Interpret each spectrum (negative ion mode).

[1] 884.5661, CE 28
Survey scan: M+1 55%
Dominant, over 60%: [255.233 [C16H31O2-]	824.546 [C45H79NO10P- (C2H4O2 lost)]]
Major, 25 to 60%: [361.239 [C22H33O4-]]
Minor, 5 to 25%: [78.959 [O3P-]	113.061 [C6H9O2-]	281.250 [C18H33O2-]	300.970	806.531	825.546	884.560 [C47H83NO12P- (precursor)]]
Identity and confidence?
Tentatively the lipid PC 38:5;O2 (C46H82NO10P, [M+HCOO]-). tR 447 s.

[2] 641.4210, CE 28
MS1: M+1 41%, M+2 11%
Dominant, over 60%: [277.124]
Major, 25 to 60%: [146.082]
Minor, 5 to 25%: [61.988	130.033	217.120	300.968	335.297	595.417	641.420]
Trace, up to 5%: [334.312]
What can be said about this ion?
Losses from the precursor: CH2O2 to 595.417. Fragments with one fitting formula: 146.082 C6H12NO3-. Tentative formulas, best first: C34H61N2O7S- (score 0.41, explains 81%). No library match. tR 449 s.

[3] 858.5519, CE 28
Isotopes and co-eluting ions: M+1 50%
Dominant, over 60%: [255.234 [C16H31O2-]	798.531 [C43H77NO10P- (C2H4O2 lost)]]
Minor, 5 to 25%: [78.959 [O3P-]	155.072 [C8H11O3-]	168.043 [C4H11NO4P-]	224.070 [C7H15NO5P-]	317.213 [C20H29O3-]	480.310 [C23H47NO7P-]	799.536	858.551 [C45H81NO12P- (precursor)]]
Which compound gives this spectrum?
Probably PC 36:4;O2, C44H80NO10P, as [M+HCOO]-. tR 451 s.

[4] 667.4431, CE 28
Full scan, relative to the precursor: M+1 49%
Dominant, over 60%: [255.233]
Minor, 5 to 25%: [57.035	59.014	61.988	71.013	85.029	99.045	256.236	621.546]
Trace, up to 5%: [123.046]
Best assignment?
Fragments with one fitting formula: 99.045 C5H7O2-, 85.029 C4H5O2-, 59.014 C2H3O2-, 57.035 C3H5O-. No formula scored well. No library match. tR 447 s.

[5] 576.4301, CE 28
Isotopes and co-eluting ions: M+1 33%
Dominant, over 60%: [576.431 [C31H62NO6S- (precursor)]]
Major, 25 to 60%: [336.223 [C16H34NO4S-]]
Minor, 5 to 25%: [350.238 [C17H36NO4S-]	378.233 [C18H36NO5S- (C13H26O lost)]]
Trace, up to 5%: [64.048	64.052	319.194	322.206 [C15H32NO4S-]	337.225	392.249 [C19H38NO5S- (C12H24O lost)]]
Identity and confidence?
Ion formula probably C31H62NO6S-. tR 445 s.

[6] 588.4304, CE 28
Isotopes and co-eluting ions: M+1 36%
Dominant, over 60%: [350.238 [C17H36NO4S-]	588.431 [C32H62NO6S- (precursor)]]
Trace, up to 5%: [336.223	348.223	351.241]
What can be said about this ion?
Likely formula C32H63NO6S ([M-H]-, ion C32H62NO6S-). Class: Fatty Acyls. tR 446 s.
Chance of each structure for C32H63NO6S [M-H]-: 30% CC(C)CCCCCCCCCCCC(O)C(CS(=O)(=O)O)NC(=O)C(=O)CCCCCCCCCCC(C)C | 7% CCCCCC=CCCCCCCC(O)C(=O)NC(CS(=O)(=O)O)C(O)CCCCCCCCCCCCCC | 63% not listed

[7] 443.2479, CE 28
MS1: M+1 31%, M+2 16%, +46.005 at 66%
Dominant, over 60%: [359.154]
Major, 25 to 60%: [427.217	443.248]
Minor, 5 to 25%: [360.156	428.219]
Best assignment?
Tentative formulas, best first: C23H39O6S- (score 0.88, explains 73%). The first would be C23H40O6S as [M-H]-. Assuming C23H39O6S-: fragment formulas: 427.217 C22H35O6S-, 359.154 C17H27O6S-. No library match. tR 447 s.

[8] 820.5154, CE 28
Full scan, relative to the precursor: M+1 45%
Dominant, over 60%: [281.249 [C18H33O2-]]
Major, 25 to 60%: [255.234 [C16H31O2-]	341.212 [C22H29O3-]	760.544	820.515 [C43H76NNaO10P- (precursor)]]
Minor, 5 to 25%: [71.050 [C4H7O-]	78.959 [O3P-]	140.012	296.232	802.505]
What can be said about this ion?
Tentatively the lipid PE 38:4;O2 (C43H78NO10P, [M+Na-2H]-). This ion alone may not settle the call. tR 445 s.

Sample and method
Species: Mus musculus
Mass spectrometer: Thermo Q Exactive HF hybrid Orbitrap
Study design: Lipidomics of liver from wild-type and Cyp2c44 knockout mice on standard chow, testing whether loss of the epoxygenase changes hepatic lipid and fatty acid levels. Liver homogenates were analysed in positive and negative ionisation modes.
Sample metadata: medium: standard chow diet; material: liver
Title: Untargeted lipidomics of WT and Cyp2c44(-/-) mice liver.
